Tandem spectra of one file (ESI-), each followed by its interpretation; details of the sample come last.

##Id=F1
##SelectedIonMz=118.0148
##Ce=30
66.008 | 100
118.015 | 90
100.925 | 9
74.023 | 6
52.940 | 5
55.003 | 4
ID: Tentative composition C3H4NO4-. RT = 0.8 min

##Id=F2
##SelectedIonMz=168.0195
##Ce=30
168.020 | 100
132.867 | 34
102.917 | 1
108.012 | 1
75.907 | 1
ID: Likely inorganic or metal-containing ion. RT = 0.9 min

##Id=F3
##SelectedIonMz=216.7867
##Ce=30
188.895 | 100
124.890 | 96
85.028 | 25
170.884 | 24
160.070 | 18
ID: Likely inorganic or metal-containing ion. RT = 3.4 min

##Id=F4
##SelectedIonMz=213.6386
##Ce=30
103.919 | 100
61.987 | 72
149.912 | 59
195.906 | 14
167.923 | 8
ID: Likely inorganic or metal-containing ion. RT = 3.6 min

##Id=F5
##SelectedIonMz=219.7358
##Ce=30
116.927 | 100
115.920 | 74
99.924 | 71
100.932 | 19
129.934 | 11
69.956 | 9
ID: Likely inorganic or metal-containing ion. RT = 2.7 min

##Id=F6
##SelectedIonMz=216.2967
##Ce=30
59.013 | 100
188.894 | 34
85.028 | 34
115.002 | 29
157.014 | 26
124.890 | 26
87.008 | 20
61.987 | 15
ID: No annotation. RT = 2.9 min

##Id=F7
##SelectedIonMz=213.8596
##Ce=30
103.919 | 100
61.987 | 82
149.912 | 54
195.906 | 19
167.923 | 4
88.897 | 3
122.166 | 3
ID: Likely inorganic or metal-containing ion. RT = 2.4 min

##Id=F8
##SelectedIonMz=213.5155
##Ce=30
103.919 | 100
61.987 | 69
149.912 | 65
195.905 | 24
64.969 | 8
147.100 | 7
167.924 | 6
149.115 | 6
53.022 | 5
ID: Likely inorganic or metal-containing ion. RT = 2.3 min

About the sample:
Source: Arabidopsis thaliana
Acquired on: Thermo Q Exactive HF hybrid Orbitrap
Preparation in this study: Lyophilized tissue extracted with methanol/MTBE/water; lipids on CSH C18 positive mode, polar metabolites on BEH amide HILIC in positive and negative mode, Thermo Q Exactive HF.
Material: plant tissue
Method: HILIC amide, negative mode
Study: Arabidopsis Nit1 knockout metabolomics
